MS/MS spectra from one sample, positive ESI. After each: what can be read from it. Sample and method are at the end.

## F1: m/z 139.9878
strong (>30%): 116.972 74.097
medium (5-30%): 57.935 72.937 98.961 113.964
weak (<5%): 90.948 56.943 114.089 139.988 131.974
Reads as inorganic or metal-containing ion. This scan alone may not settle the call. Estimated probability 0.78. RT 8.9 min.

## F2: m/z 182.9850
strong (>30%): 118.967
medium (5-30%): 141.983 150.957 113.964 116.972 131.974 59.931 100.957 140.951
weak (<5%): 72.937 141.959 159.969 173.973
Reads as inorganic or metal-containing ion. Estimated probability 0.80. RT 8.9 min.

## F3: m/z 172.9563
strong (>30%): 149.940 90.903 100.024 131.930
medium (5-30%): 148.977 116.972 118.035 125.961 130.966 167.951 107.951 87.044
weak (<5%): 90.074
Reads as inorganic or metal-containing ion. Estimated probability 0.80. RT 9.1 min.

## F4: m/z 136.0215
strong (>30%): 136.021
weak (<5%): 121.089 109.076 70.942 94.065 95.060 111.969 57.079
Best ion formula, uncertain: C7H6NS+. RT 8.9 min.

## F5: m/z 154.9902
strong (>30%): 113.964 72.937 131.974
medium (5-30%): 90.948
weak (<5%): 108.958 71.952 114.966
Reads as inorganic or metal-containing ion. Estimated probability 0.80. RT 8.9 min.

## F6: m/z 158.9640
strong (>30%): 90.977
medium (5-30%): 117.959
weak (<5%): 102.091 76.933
Reads as inorganic or metal-containing ion. Estimated probability 0.80. RT 9.0 min.

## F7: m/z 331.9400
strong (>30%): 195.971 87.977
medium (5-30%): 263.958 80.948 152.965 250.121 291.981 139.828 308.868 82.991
Reads as inorganic or metal-containing ion. Estimated probability 0.80. RT 9.0 min.

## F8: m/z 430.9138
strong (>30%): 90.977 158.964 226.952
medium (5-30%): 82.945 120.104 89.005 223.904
Likely salt cluster ion: C6H6O12Na7+. Estimated probability 0.84. RT 8.8 min.

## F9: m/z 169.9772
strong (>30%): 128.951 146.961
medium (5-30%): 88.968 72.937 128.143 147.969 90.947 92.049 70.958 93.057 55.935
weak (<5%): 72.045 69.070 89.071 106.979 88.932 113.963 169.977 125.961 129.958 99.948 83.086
Reads as inorganic or metal-containing ion. Estimated probability 0.80. RT 8.8 min.

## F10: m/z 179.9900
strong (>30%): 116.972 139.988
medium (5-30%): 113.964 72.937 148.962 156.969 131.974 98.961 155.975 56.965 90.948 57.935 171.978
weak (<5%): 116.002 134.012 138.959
Reads as inorganic or metal-containing ion. Estimated probability 0.80. RT 8.9 min.

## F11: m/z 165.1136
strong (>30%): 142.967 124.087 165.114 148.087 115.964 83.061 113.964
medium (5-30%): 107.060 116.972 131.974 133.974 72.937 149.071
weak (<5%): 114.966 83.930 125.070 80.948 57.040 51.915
Best ion formula, uncertain: C8H13N4+. RT 8.9 min.

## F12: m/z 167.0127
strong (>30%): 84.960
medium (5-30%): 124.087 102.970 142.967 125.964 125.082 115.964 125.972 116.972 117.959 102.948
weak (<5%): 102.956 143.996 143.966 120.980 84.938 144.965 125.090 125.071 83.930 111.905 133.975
Reads as inorganic or metal-containing ion. Estimated probability 0.80. RT 9.0 min.

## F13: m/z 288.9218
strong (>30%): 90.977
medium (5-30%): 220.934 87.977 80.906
Reads as inorganic or metal-containing ion. Estimated probability 0.65. RT 8.8 min.

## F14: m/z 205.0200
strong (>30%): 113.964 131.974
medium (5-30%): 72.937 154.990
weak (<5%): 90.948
Reads as inorganic or metal-containing ion. Estimated probability 0.80. RT 9.1 min.

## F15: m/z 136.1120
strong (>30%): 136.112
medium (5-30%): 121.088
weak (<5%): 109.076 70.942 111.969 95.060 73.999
The ion is C9H14N+. RT 8.8 min.

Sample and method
MS platform: Q Exactive
Method: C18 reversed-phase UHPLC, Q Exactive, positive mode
Run type: blank
Project: SEED - Rat Cecum
